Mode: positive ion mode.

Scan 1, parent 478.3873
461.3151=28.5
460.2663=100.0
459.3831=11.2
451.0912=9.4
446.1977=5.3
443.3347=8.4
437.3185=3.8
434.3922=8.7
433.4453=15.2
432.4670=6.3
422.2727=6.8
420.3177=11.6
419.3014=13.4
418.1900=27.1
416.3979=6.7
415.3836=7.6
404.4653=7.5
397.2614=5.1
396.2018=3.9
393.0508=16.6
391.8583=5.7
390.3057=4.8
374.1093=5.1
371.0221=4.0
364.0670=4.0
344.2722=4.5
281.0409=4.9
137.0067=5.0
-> Tentative composition C29H52NO4+. This scan alone may not settle the call. Some main peaks are unassigned, so the spectrum may be mixed. Observed at 82.2 min.

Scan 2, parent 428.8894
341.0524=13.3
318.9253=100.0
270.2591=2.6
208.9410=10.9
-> The ion is C9H16Cl6O4P+. This scan alone may not settle the call. Observed at 82.2 min.

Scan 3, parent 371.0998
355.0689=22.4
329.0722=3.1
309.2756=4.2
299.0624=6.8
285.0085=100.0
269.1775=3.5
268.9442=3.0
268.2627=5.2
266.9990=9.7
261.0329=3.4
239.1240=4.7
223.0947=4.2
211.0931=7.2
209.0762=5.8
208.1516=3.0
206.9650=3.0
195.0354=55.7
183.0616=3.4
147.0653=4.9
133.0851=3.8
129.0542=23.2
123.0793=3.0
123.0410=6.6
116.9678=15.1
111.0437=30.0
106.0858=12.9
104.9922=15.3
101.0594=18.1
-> Reads as siloxane background ion. This scan alone may not settle the call. Estimated probability 0.93. Observed at 82.2 min.

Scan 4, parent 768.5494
751.6124=3.7
750.7872=4.8
745.1812=3.0
725.5991=15.0
711.2953=3.9
709.7367=11.6
645.7446=3.3
627.5713=100.0 [C42H75O3+ loss of CH4NO5P]
567.4521=2.5
485.1986=2.8
-> Tentative composition C43H79NO8P+. Estimated probability 0.58. Observed at 82.3 min.

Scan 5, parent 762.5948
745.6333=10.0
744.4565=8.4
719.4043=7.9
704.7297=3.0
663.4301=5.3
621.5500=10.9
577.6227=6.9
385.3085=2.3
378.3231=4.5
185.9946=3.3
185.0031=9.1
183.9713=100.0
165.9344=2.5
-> Tentative composition C42H85NO8P+. This scan alone may not settle the call. Some main peaks are unassigned, so the spectrum may be mixed. Observed at 82.4 min.

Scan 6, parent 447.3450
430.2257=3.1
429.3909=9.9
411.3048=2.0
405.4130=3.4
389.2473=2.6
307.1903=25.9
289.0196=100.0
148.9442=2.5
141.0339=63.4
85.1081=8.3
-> Tentative composition C28H47O4+. Observed at 82.4 min.

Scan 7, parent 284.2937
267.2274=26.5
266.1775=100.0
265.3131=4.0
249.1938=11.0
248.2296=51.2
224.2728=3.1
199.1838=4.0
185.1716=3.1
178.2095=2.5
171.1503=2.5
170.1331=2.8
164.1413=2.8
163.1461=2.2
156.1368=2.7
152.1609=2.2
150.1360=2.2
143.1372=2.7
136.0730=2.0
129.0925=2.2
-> Tentative composition C18H38NO+. Some main peaks are unassigned, so the spectrum may be mixed. Observed at 82.5 min.

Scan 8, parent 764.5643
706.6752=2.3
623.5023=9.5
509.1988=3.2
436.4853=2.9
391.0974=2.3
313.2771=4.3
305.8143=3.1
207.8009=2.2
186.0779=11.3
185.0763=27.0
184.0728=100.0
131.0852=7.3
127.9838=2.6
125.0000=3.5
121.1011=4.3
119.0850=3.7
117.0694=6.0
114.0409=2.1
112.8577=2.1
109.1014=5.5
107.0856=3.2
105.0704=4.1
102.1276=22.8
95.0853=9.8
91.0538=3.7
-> By mass alone: 131.0852 C10H11+, 117.0694 C9H9+, 109.1014 C8H13+, 102.1276 C6H16N+, 95.0853 C7H11+. Observed at 82.5 min.

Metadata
Source: Mus musculus
Acquired on: LTQ Orbitrap Velos
Strain: C57BL/6J
Method: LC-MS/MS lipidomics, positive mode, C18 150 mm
Material: brain cortex
Extract: MPLEx chloroform/methanol, lipid phase
Treatment: West Nile virus E218A mutant
Time: 1 days
Project: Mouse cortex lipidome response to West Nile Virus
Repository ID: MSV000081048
